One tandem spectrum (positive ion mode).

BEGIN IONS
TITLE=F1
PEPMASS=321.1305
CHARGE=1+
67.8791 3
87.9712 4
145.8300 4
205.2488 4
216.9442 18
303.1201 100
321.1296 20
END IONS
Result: Precursor loses H2O to 303.1201. Tentative composition C15H22NaO6+. Estimated probability 0.74. Retention time: 1.6 min.

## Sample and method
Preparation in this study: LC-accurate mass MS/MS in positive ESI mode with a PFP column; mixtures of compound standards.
Run type: standard
Method: positive ESI, PFP column
Material: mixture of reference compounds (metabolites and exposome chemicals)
Data set: 2022 CASMI Contest - Raw Data
